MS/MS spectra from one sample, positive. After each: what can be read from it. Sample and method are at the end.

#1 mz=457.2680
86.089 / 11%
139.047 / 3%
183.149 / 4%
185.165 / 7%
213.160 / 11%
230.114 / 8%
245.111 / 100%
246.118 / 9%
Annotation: Tentative composition C21H37N4O7+. This scan alone may not settle the call. (p = 0.81). Eluted at 2.0 min.
Peak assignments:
- 245.111 C10H17N2O5+
- 230.114 C9H16N3O4+
- 213.160 C11H21N2O2+
- 185.165 C10H21N2O+

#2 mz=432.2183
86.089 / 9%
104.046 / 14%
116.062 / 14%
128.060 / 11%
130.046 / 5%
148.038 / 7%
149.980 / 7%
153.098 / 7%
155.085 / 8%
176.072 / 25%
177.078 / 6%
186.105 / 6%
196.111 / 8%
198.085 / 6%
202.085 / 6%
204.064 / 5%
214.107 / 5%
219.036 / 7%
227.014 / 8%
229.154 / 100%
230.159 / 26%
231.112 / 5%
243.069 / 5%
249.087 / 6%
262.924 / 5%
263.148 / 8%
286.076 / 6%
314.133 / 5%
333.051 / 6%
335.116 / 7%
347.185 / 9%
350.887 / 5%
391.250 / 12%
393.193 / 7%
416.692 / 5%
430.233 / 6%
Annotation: C19H34N3O6S+; most likely C19H33N3O6S as [M+H]+. No structure assigned. Class: Carboxylic acids and derivatives. This scan alone may not settle the call. (p = 0.82). Eluted at 2.8 min.
Peak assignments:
- 347.185 C17H31O5S+ (loss of C2H3N3O)
- 263.148 C12H23O6+
- 243.069 C11H15O4S+
- 231.112 C13H15N2O2+
- 229.154 C11H21N2O3+
- 214.107 C10H16NO4+
- 204.064 C11H10NO3+
- 202.085 C12H12NO2+
- 198.085 C8H12N3O3+
- 186.105 C8H16N3S+
- 176.072 C7H14NO2S+
- 155.085 C12H11+
- 148.038 C8H6NO2+
- 116.062 C9H8+•

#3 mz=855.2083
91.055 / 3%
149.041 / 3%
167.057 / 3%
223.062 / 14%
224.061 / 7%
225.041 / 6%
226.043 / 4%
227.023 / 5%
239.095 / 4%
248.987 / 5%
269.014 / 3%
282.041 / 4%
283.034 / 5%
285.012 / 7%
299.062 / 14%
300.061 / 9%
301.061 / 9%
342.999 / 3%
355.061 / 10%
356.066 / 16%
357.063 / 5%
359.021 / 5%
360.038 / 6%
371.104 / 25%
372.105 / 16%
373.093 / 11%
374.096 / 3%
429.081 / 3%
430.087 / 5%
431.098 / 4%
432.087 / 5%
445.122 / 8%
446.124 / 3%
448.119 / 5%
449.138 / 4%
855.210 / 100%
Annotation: Tentative composition C42H40NaO18+. (p = 0.58). Eluted at 8.9 min.
Peak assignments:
- 855.210 C42H40NaO18+ precursor
- 372.105 C16H20O10+•
- 269.014 C7H9O11+
- 248.987 C7H5O10+
- 91.055 C7H7+

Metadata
Species named by the depositors: Homo sapiens
Instrument: maXis
Study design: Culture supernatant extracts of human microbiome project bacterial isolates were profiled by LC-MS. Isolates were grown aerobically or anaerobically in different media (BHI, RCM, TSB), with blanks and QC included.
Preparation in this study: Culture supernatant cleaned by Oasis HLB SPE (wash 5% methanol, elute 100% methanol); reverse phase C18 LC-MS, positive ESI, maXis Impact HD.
Run details: extract: SPE, 100% methanol elution; setting: aerobic; medium: tryptic soy broth; method: C18 reverse phase, positive ESI, maXis Impact HD; material: culture supernatant; strain: Enterococcus faecalis TX0104
Project: HMP cultures full set
Tags: bacteria, cultures, gut
